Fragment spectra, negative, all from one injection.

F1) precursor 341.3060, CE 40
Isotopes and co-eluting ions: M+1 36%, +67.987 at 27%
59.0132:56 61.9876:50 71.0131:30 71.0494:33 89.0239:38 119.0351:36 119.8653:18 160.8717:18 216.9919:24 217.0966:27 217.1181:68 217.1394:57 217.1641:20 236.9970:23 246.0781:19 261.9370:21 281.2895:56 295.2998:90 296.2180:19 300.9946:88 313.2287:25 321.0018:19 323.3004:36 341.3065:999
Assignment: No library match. Formula: undetermined. Neutral losses: CH2O2 to 295.2998. Elutes at 10.4 min.

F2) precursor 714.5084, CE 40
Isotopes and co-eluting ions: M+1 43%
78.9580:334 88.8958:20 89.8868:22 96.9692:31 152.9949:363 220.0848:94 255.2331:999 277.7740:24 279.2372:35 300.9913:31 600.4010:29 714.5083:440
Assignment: Ion formula C39H73NO8P-; adduct and structure open. Elutes at 10.4 min.

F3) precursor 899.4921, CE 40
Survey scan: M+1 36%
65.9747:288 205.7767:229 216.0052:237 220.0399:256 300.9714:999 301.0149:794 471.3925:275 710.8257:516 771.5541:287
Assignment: Tentatively the lipid PI 34:3 (C43H77O13P, [M-H+HCOONa]-). This ion alone may not settle the call. Elutes at 10.4 min.
Peak assignments: 300.9714 = C8H7NaO9P-

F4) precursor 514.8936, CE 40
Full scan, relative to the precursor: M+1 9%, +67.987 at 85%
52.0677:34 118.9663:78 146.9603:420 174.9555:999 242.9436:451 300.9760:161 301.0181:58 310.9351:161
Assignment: Reads as inorganic or metal-containing ion. A better scan would help confirm this. Elutes at 10.4 min.

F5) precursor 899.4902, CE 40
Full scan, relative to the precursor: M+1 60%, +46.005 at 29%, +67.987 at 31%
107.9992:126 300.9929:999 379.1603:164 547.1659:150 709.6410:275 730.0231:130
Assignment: Probably PI 34:3, C43H77O13P, as [M-H+HCOONa]-. This ion alone may not settle the call. Elutes at 10.4 min.
Peak assignments: 300.9929 = C5H11NaO11P-

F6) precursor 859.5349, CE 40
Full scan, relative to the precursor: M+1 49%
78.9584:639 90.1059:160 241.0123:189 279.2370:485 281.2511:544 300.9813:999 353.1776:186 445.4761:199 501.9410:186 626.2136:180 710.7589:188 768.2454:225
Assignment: Ion formula C45H80O13P-; adduct and structure open. Elutes at 10.5 min.

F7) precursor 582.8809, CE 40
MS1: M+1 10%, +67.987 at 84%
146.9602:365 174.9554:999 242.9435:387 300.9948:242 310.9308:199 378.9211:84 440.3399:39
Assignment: Reads as inorganic or metal-containing ion. Elutes at 10.5 min.

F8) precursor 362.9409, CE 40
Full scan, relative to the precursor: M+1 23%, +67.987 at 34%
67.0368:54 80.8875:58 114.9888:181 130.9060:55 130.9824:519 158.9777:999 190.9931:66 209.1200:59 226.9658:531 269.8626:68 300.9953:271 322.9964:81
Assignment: Reads as inorganic or metal-containing ion. Elutes at 10.5 min.

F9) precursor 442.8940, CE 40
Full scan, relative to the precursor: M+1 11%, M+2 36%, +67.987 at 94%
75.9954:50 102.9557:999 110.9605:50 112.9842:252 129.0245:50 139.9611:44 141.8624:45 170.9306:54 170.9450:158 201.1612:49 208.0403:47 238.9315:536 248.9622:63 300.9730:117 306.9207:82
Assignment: Reads as inorganic or metal-containing ion. Elutes at 10.5 min.

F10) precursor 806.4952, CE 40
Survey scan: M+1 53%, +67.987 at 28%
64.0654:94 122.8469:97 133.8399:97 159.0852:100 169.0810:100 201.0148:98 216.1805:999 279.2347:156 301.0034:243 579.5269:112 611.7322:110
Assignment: Tentative composition C42H74NNaO10P-. This ion alone may not settle the call. Much of the strong signal is not assigned to this ion. Elutes at 10.5 min.

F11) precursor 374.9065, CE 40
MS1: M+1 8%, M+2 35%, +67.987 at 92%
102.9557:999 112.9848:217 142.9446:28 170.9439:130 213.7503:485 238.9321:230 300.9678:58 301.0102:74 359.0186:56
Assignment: Likely salt cluster ion: C5H5O10ClNa5-. A better scan would help confirm this. Elutes at 10.5 min.

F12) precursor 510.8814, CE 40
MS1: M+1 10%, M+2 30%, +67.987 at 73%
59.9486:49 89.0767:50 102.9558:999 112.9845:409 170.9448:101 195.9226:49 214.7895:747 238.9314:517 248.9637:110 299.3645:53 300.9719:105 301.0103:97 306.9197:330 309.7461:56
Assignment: Reads as inorganic or metal-containing ion. Elutes at 10.5 min.

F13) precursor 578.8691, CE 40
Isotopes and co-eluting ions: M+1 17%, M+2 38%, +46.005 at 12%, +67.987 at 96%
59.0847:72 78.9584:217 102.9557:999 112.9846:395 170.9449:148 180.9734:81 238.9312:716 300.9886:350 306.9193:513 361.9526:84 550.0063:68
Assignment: Reads as inorganic or metal-containing ion. Elutes at 10.5 min.

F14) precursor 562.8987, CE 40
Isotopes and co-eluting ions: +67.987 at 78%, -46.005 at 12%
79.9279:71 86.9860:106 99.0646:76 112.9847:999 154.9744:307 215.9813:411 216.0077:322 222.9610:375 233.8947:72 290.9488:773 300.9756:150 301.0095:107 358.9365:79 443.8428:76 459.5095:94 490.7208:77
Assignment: Reads as inorganic or metal-containing ion. Elutes at 10.5 min.

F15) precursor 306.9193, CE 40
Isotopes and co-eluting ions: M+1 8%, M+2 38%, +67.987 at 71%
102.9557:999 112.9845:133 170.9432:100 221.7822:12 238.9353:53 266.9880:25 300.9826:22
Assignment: Reads as inorganic or metal-containing ion. Elutes at 10.5 min.

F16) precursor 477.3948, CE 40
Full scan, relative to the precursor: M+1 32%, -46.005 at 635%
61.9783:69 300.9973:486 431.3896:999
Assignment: Ion formula C30H53O4-; adduct and structure open. This ion alone may not settle the call. Elutes at 10.5 min.

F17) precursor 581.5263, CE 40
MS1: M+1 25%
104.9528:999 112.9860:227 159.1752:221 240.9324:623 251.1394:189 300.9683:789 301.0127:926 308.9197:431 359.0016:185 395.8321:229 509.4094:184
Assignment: Reads as inorganic or metal-containing ion. Elutes at 10.5 min.

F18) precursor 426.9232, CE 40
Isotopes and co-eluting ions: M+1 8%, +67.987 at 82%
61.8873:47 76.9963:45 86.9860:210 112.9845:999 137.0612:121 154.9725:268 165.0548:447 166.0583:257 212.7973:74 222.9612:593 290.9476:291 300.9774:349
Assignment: Reads as inorganic or metal-containing ion. Elutes at 10.5 min.

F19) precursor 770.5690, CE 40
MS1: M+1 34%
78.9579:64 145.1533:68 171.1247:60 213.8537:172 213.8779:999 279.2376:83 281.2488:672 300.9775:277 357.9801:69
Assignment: Tentative composition C43H81NO8P-. Much of the strong signal is not assigned to this ion. Elutes at 10.5 min.

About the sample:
Species: Triticum aestivum
MS platform: Thermo Q Exactive HF-X Orbitrap
Study design: Two high-quality wheat cultivars with different processing quality were compared by untargeted metabolomics of mature grains. The design compares cultivar ZM7698 with ZM22 (the control), with six replicates each, in positive and negative ionisation modes.
Preparation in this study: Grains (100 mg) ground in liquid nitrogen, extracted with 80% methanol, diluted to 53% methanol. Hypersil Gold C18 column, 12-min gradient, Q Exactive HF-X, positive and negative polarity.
Run details: extract: 80% methanol; strain: Zhengmai 7698; method: negative polarity, C18; material: grain
Project: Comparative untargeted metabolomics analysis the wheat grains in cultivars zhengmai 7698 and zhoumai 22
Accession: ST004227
